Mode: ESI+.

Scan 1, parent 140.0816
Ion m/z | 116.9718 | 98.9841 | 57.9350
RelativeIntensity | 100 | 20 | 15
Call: Ion C6H10N3O+, likely [M+H]+ of C6H9N3O; structure open. Some main peaks are unassigned, so the spectrum may be mixed. RT 17.9 min.

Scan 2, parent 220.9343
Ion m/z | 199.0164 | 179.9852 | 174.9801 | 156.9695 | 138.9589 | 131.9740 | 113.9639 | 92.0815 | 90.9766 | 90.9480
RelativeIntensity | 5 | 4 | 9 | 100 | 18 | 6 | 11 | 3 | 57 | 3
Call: Reads as inorganic or metal-containing ion. (p = 0.80). RT 18.0 min.

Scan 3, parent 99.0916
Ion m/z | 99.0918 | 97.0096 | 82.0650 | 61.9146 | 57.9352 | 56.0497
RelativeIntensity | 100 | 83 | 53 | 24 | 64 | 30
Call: Ion formula C5H11N2+; adduct and structure open. RT 17.7 min.

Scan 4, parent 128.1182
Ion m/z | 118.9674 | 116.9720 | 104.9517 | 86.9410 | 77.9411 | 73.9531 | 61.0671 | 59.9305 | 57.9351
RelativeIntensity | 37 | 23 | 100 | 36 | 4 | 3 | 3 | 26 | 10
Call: Best ion formula, uncertain: C6H14N3+. Some main peaks are unassigned, so the spectrum may be mixed. RT 18.0 min.

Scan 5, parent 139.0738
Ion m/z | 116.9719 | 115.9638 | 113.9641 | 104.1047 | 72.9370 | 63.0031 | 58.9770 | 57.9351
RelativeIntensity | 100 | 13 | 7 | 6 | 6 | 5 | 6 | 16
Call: Reads as inorganic or metal-containing ion. (p = 0.80). RT 17.4 min.

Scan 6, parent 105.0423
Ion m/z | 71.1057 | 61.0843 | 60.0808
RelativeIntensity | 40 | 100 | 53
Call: Ion formula C4H6N2Na+; adduct and structure open. This ion alone may not settle the call. RT 17.8 min.

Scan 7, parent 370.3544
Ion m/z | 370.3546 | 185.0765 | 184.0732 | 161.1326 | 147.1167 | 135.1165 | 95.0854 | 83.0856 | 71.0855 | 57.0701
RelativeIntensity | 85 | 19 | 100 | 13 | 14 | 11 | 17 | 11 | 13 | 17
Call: Low-mass fragments fit 161.1326 C12H17+, 147.1167 C11H15+, 135.1165 C10H15+, 95.0854 C7H11+, 83.0856 C6H11+, 71.0855 C5H11+, 57.0701 C4H9+. Formula: undetermined. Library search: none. RT 17.5 min.

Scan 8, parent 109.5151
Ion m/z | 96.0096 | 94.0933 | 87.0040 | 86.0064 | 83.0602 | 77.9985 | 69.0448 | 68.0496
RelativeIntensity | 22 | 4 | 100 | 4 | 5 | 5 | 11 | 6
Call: Formula: undetermined. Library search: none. RT 17.3 min.

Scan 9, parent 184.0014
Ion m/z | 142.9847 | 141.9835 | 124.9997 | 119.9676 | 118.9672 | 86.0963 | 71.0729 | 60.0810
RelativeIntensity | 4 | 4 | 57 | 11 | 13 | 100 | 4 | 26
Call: Reads as inorganic or metal-containing ion. A better scan would help confirm this. (p = 0.78). RT 17.5 min.

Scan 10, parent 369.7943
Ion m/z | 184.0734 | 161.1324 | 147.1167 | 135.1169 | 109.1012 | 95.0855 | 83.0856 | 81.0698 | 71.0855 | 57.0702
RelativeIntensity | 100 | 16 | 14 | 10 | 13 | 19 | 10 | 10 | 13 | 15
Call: Low-mass fragments fit 161.1324 C12H17+, 147.1167 C11H15+, 135.1169 C10H15+, 109.1012 C8H13+, 95.0855 C7H11+, 83.0856 C6H11+, 81.0698 C6H9+, 71.0855 C5H11+, 57.0702 C4H9+. Formula: undetermined. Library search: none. RT 17.5 min.

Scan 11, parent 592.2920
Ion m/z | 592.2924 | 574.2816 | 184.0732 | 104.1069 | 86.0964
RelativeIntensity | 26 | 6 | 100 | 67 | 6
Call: Low-mass fragments fit 104.1069 C5H14NO+, 86.0964 C5H12N+. Ranked ion formulas (unconfirmed): C31H46NO8S+ 0.11. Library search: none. RT 17.3 min.

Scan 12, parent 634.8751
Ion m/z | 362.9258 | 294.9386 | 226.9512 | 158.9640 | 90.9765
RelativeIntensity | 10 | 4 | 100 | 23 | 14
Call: Reads as inorganic or metal-containing ion. (p = 0.80). RT 18.0 min.

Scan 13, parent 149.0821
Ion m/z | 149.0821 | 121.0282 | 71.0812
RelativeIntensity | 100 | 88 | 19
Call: Ion formula C7H9N4+; adduct and structure open. A better scan would help confirm this. RT 17.7 min.

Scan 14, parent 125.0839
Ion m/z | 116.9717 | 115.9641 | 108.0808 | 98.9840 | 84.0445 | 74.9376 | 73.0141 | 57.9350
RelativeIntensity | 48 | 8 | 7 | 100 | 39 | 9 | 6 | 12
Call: Low-mass fragments fit 108.0808 C7H10N+, 84.0445 C4H6NO+. Formula: undetermined. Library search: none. RT 17.7 min.

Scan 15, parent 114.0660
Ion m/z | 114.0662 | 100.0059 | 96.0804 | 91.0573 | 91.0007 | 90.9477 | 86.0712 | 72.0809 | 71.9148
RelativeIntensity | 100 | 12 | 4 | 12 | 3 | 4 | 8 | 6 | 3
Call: Ion formula C4H8N3O+; adduct and structure open. A better scan would help confirm this. RT 17.6 min.

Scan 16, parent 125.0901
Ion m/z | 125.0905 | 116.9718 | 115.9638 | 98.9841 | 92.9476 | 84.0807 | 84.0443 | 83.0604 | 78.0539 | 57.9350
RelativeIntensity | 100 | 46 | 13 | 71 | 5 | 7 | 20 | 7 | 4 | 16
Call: Formula: undetermined. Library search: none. RT 17.5 min.

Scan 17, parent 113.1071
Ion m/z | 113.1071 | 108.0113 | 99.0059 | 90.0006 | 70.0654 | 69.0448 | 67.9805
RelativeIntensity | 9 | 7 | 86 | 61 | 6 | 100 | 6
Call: Ion C6H13N2+, likely [M+H]+ of C6H12N2; structure open. RT 17.4 min.

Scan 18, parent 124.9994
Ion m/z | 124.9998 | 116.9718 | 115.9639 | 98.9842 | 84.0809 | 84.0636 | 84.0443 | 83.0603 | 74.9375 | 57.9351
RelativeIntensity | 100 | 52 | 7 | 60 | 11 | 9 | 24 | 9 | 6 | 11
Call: Reads as inorganic or metal-containing ion. A better scan would help confirm this. (p = 0.78). RT 17.6 min.

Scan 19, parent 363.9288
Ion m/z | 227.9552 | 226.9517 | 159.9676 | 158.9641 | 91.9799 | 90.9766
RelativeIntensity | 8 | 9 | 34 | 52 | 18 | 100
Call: Reads as inorganic or metal-containing ion. (p = 0.80). RT 18.0 min.

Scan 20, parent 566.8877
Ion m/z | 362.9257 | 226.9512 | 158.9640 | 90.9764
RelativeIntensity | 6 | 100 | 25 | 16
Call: Reads as inorganic or metal-containing ion. (p = 0.80). RT 18.0 min.

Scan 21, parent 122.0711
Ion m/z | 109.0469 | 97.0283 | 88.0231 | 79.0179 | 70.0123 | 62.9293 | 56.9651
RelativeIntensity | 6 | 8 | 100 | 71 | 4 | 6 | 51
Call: Ion formula C6H8N3+; adduct and structure open. A better scan would help confirm this. Some main peaks are unassigned, so the spectrum may be mixed. RT 18.0 min.

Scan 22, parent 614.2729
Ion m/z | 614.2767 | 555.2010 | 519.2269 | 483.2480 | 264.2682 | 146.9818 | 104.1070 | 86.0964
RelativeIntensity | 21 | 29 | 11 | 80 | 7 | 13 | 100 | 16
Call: Neutral losses: C3H9N to 555.2010. Low-mass fragments fit 104.1070 C5H14NO+, 86.0964 C5H12N+. Formula: undetermined. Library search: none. RT 17.8 min.

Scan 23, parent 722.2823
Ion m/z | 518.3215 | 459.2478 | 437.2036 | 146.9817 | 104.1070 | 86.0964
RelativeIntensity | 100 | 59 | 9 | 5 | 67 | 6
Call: Low-mass fragments fit 104.1070 C5H14NO+, 86.0964 C5H12N+. Formula: undetermined. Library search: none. RT 18.0 min.

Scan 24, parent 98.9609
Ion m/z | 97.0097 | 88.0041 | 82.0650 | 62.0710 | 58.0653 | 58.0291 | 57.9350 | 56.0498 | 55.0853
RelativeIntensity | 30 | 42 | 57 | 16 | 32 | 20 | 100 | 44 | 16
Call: Formula: undetermined. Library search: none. RT 17.5 min.

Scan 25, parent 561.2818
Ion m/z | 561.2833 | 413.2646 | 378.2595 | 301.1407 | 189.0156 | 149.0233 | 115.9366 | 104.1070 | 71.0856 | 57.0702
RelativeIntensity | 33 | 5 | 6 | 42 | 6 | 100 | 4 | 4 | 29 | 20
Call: Low-mass fragments fit 71.0856 C5H11+, 57.0702 C4H9+. Formula: undetermined. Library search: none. RT 17.3 min.

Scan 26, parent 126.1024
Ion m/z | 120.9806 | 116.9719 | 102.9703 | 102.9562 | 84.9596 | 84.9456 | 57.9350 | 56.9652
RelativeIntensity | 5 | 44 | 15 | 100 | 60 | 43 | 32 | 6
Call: Ion C6H12N3+, likely [M+H]+ of C6H11N3; structure open. Some main peaks are unassigned, so the spectrum may be mixed. RT 18.0 min.

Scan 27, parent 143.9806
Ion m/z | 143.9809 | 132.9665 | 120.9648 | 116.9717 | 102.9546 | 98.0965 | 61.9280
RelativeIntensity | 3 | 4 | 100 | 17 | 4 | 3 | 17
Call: Reads as inorganic or metal-containing ion. (p = 0.80). RT 17.6 min.

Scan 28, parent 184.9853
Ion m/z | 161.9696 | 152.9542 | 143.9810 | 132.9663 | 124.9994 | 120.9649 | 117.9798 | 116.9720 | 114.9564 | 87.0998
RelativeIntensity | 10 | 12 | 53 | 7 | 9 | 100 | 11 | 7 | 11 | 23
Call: Reads as inorganic or metal-containing ion. (p = 0.80). RT 17.5 min.

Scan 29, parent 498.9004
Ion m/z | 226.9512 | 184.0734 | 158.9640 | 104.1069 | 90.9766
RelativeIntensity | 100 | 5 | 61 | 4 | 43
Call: Reads as salt cluster ion (C7H3O10F6Na6+). (p = 0.96). RT 18.0 min.

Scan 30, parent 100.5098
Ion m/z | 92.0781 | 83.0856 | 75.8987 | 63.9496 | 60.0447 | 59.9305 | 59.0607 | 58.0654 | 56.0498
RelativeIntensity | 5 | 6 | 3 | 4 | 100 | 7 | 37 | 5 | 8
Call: Formula: undetermined. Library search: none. RT 17.4 min.

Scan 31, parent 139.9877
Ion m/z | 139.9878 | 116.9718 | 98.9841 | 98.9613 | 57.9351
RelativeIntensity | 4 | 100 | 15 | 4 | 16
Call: Reads as inorganic or metal-containing ion. (p = 0.80). RT 17.8 min.

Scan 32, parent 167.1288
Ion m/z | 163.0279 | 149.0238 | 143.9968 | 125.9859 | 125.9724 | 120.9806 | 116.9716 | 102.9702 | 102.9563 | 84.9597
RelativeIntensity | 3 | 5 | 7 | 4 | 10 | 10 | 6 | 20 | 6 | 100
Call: Best ion formula, uncertain: C8H15N4+. This ion alone may not settle the call. Some main peaks are unassigned, so the spectrum may be mixed. RT 18.0 min.

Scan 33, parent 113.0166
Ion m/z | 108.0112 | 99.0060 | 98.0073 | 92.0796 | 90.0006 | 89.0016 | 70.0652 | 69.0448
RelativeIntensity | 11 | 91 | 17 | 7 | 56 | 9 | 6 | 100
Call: Formula: undetermined. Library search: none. RT 17.6 min.

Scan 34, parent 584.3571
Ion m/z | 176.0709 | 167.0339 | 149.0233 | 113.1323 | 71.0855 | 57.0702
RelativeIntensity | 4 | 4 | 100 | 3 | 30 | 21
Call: Low-mass fragments fit 71.0855 C5H11+, 57.0702 C4H9+. Formula: undetermined. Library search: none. RT 17.3 min.

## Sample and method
Species: Homo sapiens
Material: serum (reference material SRM 971)
Method: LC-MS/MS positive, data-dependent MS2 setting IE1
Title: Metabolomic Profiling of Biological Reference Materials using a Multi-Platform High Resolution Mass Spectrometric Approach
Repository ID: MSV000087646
